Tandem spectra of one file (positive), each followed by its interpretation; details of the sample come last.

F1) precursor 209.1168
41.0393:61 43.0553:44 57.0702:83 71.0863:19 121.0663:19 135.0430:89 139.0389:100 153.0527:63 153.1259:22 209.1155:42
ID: Likely formula C12H16O3 ([M+H]+, ion C12H17O3+).
Annotated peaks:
  m/z 41.0393 C3H5+
  m/z 57.0702 C4H9+
  m/z 71.0863 C5H11+
  m/z 135.0430 C8H7O2+ (C4H10O lost)
  m/z 139.0389 C7H7O3+ (C5H10 lost)
  m/z 209.1155 precursor

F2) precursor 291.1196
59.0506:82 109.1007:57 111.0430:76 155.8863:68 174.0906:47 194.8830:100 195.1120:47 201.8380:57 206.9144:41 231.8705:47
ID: Best ion formula, uncertain: C14H20NaO5+. Some main peaks are unassigned, so the spectrum may be mixed.

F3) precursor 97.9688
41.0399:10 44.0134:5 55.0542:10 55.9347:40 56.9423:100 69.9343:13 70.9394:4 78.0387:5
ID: Likely inorganic or metal-containing ion.

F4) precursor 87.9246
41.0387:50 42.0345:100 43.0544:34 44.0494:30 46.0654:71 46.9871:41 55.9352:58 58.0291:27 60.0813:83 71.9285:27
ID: Unknown.

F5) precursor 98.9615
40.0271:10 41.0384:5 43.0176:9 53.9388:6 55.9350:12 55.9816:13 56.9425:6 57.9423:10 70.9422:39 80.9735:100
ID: Likely inorganic or metal-containing ion.

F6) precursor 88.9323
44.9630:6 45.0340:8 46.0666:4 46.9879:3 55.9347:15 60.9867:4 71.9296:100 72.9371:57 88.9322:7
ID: Likely inorganic or metal-containing ion.

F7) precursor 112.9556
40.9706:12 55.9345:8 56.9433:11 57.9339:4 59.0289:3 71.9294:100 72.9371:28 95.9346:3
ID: Likely inorganic or metal-containing ion.

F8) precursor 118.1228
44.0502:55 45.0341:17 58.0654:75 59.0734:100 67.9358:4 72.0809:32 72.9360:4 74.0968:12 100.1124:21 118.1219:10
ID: [M+H]+ of C6H15NO, probably N,N-Diethylethanolamine, CCN(CC)CCO. Class: Organonitrogen compounds.
Possible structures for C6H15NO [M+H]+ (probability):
  N,N-Diethylethanolamine, CCN(CC)CCO, p=0.80
  something else, p=0.20
Annotated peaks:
  m/z 44.0502 C2H6N+ (C4H10O lost)
  m/z 45.0341 C2H5O+ (C4H11N lost)
  m/z 58.0654 C3H8N+ (C3H8O lost)
  m/z 72.0809 C4H10N+ (C2H6O lost)
  m/z 74.0968 C4H12N+ (C2H4O lost)
  m/z 100.1124 C6H14N+ (H2O lost)
  m/z 118.1219 precursor

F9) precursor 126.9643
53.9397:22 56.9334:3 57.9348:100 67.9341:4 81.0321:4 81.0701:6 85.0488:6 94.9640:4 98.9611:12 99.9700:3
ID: Likely inorganic or metal-containing ion.

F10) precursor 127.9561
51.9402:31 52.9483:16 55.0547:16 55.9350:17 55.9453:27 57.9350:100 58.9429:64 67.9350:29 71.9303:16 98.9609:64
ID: Likely inorganic or metal-containing ion.

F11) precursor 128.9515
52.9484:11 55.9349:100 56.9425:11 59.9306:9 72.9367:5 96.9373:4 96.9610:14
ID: Likely inorganic or metal-containing ion.

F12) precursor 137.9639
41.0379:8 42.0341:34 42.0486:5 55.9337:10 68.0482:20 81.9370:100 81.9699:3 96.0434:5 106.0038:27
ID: Reads as iron adduct ion (FeC4H4NO+).

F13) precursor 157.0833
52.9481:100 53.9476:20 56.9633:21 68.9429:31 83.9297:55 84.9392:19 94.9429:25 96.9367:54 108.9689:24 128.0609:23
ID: No confident match or formula.

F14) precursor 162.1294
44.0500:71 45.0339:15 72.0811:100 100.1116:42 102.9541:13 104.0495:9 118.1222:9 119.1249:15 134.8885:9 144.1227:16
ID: By mass alone: 104.0495 C7H6N+, 100.1116 C6H14N+, 72.0811 C4H10N+, 44.0500 C2H6N+.

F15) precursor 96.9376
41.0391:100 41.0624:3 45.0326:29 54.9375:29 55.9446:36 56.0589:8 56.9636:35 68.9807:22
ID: Likely inorganic or metal-containing ion.

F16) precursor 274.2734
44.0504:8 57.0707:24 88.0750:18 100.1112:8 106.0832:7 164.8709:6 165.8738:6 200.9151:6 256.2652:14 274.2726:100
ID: Likely formula C16H35NO2 ([M+H]+, ion C16H36NO2+).

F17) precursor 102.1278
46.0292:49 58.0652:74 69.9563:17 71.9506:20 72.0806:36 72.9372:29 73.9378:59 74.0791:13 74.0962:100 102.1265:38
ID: Best ion formula, uncertain: C6H16N+. This spectrum alone may not be enough to confirm it.
Possible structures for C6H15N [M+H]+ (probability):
  Triethylamine, CCN(CC)CC, p=0.38
  something else, p=0.62
Annotated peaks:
  m/z 58.0652 C3H8N+ (C3H8 lost)
  m/z 72.0806 C4H10N+ (C2H6 lost)
  m/z 74.0962 C4H12N+ (C2H4 lost)
  m/z 102.1265 precursor

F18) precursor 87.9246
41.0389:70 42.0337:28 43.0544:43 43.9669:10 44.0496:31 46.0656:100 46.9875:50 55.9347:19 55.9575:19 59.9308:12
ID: Not annotated.

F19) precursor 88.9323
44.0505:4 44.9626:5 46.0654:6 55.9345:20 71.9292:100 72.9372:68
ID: Likely inorganic or metal-containing ion.

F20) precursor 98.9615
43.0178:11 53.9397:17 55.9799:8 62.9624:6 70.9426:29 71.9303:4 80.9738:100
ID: Likely inorganic or metal-containing ion.

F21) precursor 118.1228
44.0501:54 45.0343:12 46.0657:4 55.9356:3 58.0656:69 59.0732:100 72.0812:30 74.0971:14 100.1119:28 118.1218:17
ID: [M+H]+ of C6H15NO, probably N,N-Diethylethanolamine, CCN(CC)CCO. Class: Organonitrogen compounds.
Possible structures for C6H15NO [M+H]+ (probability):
  N,N-Diethylethanolamine, CCN(CC)CCO, p=0.80
  something else, p=0.20
Annotated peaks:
  m/z 44.0501 C2H6N+ (C4H10O lost)
  m/z 45.0343 C2H5O+ (C4H11N lost)
  m/z 46.0657 C2H8N+ (C4H8O lost)
  m/z 58.0656 C3H8N+ (C3H8O lost)
  m/z 72.0812 C4H10N+ (C2H6O lost)
  m/z 74.0971 C4H12N+ (C2H4O lost)
  m/z 100.1119 C6H14N+ (H2O lost)
  m/z 118.1218 precursor

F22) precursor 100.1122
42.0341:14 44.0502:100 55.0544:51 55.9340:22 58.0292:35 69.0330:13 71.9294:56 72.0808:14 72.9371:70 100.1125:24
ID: Likely formula C6H13N ([M+H]+, ion C6H14N+).

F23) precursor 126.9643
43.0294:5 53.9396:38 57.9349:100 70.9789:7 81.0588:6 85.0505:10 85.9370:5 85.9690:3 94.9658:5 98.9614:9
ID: Likely inorganic or metal-containing ion.

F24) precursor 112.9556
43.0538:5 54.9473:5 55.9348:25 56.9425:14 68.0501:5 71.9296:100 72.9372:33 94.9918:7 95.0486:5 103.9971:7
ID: Likely inorganic or metal-containing ion.

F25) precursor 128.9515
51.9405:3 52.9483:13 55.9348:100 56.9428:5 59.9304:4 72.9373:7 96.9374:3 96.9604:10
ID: Likely inorganic or metal-containing ion.

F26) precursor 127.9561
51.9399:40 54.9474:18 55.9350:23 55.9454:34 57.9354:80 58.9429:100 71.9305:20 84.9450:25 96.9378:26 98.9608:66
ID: Likely inorganic or metal-containing ion.

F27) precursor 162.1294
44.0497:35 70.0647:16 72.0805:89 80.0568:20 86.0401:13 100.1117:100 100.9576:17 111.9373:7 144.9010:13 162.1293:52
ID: By mass alone: 100.1117 C6H14N+, 72.0805 C4H10N+, 44.0497 C2H6N+.

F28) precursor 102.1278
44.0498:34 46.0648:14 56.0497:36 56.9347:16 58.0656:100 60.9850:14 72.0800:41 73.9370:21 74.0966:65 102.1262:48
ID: [M+H]+ of C6H15N, probably Triethylamine, CCN(CC)CC. Class: Organonitrogen compounds.
Possible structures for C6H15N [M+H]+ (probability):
  Triethylamine, CCN(CC)CC, p=0.72
  something else, p=0.28
Annotated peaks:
  m/z 44.0498 C2H6N+ (C4H10 lost)
  m/z 46.0648 C2H8N+ (C4H8 lost)
  m/z 58.0656 C3H8N+ (C3H8 lost)
  m/z 72.0800 C4H10N+ (C2H6 lost)
  m/z 74.0966 C4H12N+ (C2H4 lost)

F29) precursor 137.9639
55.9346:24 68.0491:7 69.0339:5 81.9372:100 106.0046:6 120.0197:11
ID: Likely inorganic or metal-containing ion.

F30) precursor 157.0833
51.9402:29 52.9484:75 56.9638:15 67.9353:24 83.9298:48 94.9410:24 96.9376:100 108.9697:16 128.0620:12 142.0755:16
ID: Likely inorganic or metal-containing ion.

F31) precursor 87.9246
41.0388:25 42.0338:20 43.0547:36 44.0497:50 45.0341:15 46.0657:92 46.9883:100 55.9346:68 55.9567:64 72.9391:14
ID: No confident match or formula.

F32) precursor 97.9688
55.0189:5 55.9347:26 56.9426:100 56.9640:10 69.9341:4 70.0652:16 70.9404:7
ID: Likely inorganic or metal-containing ion.

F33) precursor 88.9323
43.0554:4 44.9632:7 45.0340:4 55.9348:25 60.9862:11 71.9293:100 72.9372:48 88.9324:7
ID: Likely inorganic or metal-containing ion.

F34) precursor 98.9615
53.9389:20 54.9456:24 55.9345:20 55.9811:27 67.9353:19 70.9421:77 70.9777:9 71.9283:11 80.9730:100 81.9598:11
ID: Likely inorganic or metal-containing ion.

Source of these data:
Sample origin: Homo sapiens
MS platform: 6545 Q-TOF LC/MS
Project: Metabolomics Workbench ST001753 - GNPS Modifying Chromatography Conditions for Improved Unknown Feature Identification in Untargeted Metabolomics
